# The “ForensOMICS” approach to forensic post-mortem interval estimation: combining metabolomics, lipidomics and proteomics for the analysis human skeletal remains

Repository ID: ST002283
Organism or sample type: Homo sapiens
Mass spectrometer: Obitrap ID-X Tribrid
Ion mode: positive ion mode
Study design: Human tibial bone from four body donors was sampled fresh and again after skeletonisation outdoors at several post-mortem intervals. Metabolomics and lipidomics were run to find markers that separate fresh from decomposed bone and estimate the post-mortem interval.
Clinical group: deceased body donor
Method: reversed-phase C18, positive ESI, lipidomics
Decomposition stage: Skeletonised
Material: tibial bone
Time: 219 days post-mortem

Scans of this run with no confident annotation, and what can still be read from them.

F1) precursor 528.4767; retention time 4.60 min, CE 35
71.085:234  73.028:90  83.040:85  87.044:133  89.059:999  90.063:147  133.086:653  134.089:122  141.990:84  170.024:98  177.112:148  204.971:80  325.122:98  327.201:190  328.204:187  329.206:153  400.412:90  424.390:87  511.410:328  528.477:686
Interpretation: Best ion formula, uncertain: C35H62NO2+. This ion alone may not settle the call. The spectrum may be mixed.

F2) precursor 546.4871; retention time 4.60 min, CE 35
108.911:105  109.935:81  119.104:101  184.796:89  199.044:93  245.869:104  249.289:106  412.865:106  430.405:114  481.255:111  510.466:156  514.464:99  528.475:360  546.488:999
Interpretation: Best ion formula, uncertain: C35H64NO3+.

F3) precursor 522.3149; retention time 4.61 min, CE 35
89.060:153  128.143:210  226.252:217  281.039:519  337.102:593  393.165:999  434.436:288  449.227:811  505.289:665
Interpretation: Losses from the precursor: NH3 to 505.289. Fragments with one fitting formula: 128.143 C8H18N+, 89.060 C4H9O2+. Formula candidates: C27H44N3O7+ (score 0.42, explains 91%). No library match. The spectrum may be mixed.

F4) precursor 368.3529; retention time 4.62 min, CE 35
70.065:999[C4H8N+]  82.896:57  152.884:56  164.920:178  368.352:79[C23H46NO2+ (precursor)]
Interpretation: Best ion formula, uncertain: C23H46NO2+. A better scan would help confirm this.

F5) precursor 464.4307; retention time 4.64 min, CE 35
71.085:508[C5H11+]  85.101:299[C6H13+]  89.059:999  133.086:612  149.017:156  149.023:981  181.132:161  195.122:351[C8H19O5+]  223.188:143  297.800:162  325.984:193  348.979:156  388.391:169  447.404:499[C26H55O5+ (loss of NH3)]
Interpretation: Tentatively 2-[2-[2-(2-octadecoxyethoxy)ethoxy]ethoxy]ethanol, CCCCCCCCCCCCCCCCCCOCCOCCOCCOCCO or a related isomer (C26H54O5, [M+NH4]+). Class: Organooxygen compounds. A better scan would help confirm this. The spectrum may be mixed.
Candidates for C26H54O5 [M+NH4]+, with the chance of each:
  2-[2-[2-(2-octadecoxyethoxy)ethoxy]ethoxy]ethanol, CCCCCCCCCCCCCCCCCCOCCOCCOCCOCCO 60%
  none of these 40%

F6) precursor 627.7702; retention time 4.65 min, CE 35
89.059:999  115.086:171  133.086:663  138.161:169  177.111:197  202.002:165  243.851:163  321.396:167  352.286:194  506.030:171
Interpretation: Fragments with one fitting formula: 115.086 C5H11N2O+, 89.059 C4H9O2+. No formula scored well. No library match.

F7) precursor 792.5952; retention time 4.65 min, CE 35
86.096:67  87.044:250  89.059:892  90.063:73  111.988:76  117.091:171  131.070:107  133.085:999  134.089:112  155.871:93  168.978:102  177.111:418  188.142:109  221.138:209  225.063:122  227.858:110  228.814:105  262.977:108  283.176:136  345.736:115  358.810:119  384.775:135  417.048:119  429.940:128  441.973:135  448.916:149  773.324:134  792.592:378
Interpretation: Fragments with one fitting formula: 131.070 C6H11O3+, 117.091 C6H13O2+, 89.059 C4H9O2+, 87.044 C4H7O2+, 86.096 C5H12N+. No formula scored well. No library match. The spectrum may be mixed.

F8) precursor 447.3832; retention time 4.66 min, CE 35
89.060:148  139.075:352[C8H11O2+]  149.023:158  190.066:115  380.839:133  447.382:999[C29H51O3+ (precursor)]
Interpretation: Tentatively Tocopherylquinone, CC1=C(C)C(=O)C(CCC(C)(O)CCCC(C)CCCC(C)CCCC(C)C)=C(C)C1=O or a related isomer (C29H50O3, [M+H]+). A better scan would help confirm this.
Candidates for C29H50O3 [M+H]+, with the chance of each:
  Tocopherylquinone, CC1=C(C)C(=O)C(CCC(C)(O)CCCC(C)CCCC(C)CCCC(C)C)=C(C)C1=O 58%
  Cc1c(O)c(C)c2c(c1CO)OC(C)(CCCC(C)CCCC(C)CCCC(C)C)CC2 4%
  CC1=C(C)C(=O)C2(CCC(C)CCCC(C)CCCC(C)CCCC(C)C)OC2(C)C1=O 3%
  none of these 35%

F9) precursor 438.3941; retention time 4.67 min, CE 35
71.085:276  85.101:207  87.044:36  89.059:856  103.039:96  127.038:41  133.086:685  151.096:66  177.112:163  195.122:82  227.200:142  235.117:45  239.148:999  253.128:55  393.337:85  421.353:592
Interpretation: Fragments with one fitting formula: 151.096 C6H15O4+, 103.039 C4H7O3+, 89.059 C4H9O2+, 85.101 C6H13+, 71.085 C5H11+. No formula scored well. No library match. The spectrum may be mixed.

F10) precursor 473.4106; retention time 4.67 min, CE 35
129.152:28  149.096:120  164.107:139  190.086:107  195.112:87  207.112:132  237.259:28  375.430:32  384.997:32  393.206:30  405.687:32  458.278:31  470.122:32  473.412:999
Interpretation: Fragments with one fitting formula: 164.107 C10H14NO+, 149.096 C10H13O+. Formula candidates: C30H53N2O2+ (score 0.19, explains 55%). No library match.

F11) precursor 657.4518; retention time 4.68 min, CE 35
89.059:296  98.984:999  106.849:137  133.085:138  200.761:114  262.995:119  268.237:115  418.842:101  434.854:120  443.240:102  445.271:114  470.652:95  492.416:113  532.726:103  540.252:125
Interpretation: Fragments with one fitting formula: 89.059 C4H9O2+. No formula scored well. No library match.

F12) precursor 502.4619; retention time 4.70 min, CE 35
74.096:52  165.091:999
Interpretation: Formula candidates: C33H60NO2+ (score 0.84, explains 56%). If right, neutral C33H59NO2, [M+H]+. Under C33H60NO2+: fragments: 165.091 C10H13O2+, 74.096 C4H12N+. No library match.

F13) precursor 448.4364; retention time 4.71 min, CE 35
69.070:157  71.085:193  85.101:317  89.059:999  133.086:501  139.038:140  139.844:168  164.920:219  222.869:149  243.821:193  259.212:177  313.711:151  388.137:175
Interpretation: Fragments with one fitting formula: 89.059 C4H9O2+, 85.101 C6H13+, 71.085 C5H11+, 69.070 C5H9+. No formula scored well. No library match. The spectrum may be mixed.

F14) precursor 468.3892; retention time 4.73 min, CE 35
71.085:174[C5H11+]  85.101:160[C6H13+]  87.044:271[C4H7O2+]  89.059:999  91.073:119  133.085:626  146.018:134  177.111:327  247.234:145
Interpretation: Best ion formula, uncertain: C24H54NO7+. A better scan would help confirm this.
Candidates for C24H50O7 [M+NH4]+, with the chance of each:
  Hexaethylene glycol monododecyl ether, CCCCCCCCCCCCOCCOCCOCCOCCOCCOCCO 25%
  CCCCCCCCCCCCCOCC(O)COCCOCCOCCOCCO 5%
  none of these 70%

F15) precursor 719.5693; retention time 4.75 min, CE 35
86.097:110[C5H12N+]  89.060:35  125.000:81[C2H6O4P+]  133.086:30  184.074:999[C12H10NO+]  465.348:74  719.569:31[C39H80N2O7P+ (precursor)]
Interpretation: C39H80N2O7P+; most likely C39H79N2O7P as [M+H]+. No structure assigned. A better scan would help confirm this.

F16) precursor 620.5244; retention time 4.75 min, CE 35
82.936:320  87.044:458[C4H7O2+]  89.059:848  125.003:324  125.052:327  133.085:999  191.866:438  277.216:809[C18H29O2+]  309.189:423  321.241:309[C20H33O3+]  406.034:361  477.489:457  528.087:390  602.483:410  603.407:592
Interpretation: Best ion formula, uncertain: C38H70NO5+. The spectrum may be mixed.

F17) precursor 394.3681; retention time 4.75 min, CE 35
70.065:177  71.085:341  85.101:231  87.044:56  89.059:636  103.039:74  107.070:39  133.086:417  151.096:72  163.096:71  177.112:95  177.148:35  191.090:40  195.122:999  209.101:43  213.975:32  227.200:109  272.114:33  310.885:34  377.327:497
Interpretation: Fragments with one fitting formula: 163.096 C7H15O4+, 151.096 C6H15O4+, 103.039 C4H7O3+, 89.059 C4H9O2+, 87.044 C4H7O2+, 85.101 C6H13+, 71.085 C5H11+, 70.065 C4H8N+. No formula scored well. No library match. The spectrum may be mixed.

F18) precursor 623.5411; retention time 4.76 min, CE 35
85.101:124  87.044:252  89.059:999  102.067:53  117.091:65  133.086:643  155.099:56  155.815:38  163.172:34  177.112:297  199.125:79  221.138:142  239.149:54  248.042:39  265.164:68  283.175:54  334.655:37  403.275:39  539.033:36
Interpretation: Fragments with one fitting formula: 117.091 C6H13O2+, 89.059 C4H9O2+, 87.044 C4H7O2+, 85.101 C6H13+. No formula scored well. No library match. The spectrum may be mixed.

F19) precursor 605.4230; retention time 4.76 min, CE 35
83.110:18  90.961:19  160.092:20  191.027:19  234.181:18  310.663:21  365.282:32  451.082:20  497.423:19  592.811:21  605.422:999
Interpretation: Best ion formula, uncertain: C30H62NaO10+. A better scan would help confirm this.
